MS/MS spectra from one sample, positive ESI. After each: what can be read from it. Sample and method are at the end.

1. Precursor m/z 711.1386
88.1159:4 365.1017:7[C21H17O6+] 367.0624:100 368.0672:18 622.0296:33
ID: Ion formula C28H32NaO20+; adduct and structure open. This scan alone may not settle the call. Estimated probability 0.93. tR 0.4 min.

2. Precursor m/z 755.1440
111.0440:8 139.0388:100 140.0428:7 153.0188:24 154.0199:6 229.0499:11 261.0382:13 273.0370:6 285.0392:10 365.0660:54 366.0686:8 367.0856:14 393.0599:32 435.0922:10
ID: By mass alone: 111.0440 C6H7O2+. No formula scored well. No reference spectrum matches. tR 4.0 min.

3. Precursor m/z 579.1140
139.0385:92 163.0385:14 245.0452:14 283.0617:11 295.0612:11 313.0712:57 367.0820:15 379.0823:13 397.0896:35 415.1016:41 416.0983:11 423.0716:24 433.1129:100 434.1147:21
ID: Ranked ion formulas (unconfirmed): C26H27O13S+ (score 0.29, explains 100%). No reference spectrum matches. tR 3.7 min.

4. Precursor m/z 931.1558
139.0380:47 153.0175:100[C7H5O4+] 154.0212:11 163.0361:8 195.0887:8 289.0696:11[C15H13O6+] 291.0496:9[C14H11O7+] 333.0572:9 417.0548:8 473.1037:24[C23H21O11+] 474.1023:11 555.0898:11[C30H19O11+] 573.1047:21 591.1143:9
ID: Ion formula probably C44H35O23+. Estimated probability 0.52. tR 3.3 min.
Structure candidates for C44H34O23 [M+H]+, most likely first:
- O=C(OC1Cc2c(O)cc(O)cc2OC1C1=CC(=O)C2(O)C3C(C4Oc5cc(O)cc(O)c5CC4OC(=O)c4cc(O)c(O)c(O)c4)=CC(=O)C4(O)C1C2(O)OC34O)c1cc(O)c(O)c(O)c1, p=0.29
- O=C1CC2(C3Oc4cc(O)cc(O)c4CC3OC(=O)c3cc(O)c(O)c(O)c3)Oc3c(O)c(O)cc(C4Oc5cc(O)cc(O)c5CC4OC(=O)c4cc(O)c(O)c(O)c4)c3C2C(C(=O)O)O1, p=0.08
- O=C(OC1Cc2c(O)cc(O)cc2OC1C1=CC(=O)C2(O)Oc3c(O)c(O)cc(C4Oc5cc(O)cc(O)c5CC4OC(=O)c4cc(O)c(O)c(O)c4)c3C1C2(O)O)c1cc(O)c(O)c(O)c1, p=0.05
- O=C(OC1Cc2c(O)cc(O)cc2OC1C1=CC2(O)C3C(=O)C4(O)C(=O)C5C3(C3Oc6cc(O)cc(O)c6CC3OC(=O)c3cc(O)c(O)c(O)c3)OC2(O)C5(O)C14)c1cc(O)c(O)c(O)c1, p=0.04
- not listed, p=0.54

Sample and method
Source given for the study: food metagenome
Mass spectrometer: maXis
This injection: extract: ethanol; material: food and beverage; method: C18 RP-UHPLC, Bruker maXis Impact Q-TOF, positive mode LC-MS/MS
Dataset: Global Foodomics dataset 3500
MassIVE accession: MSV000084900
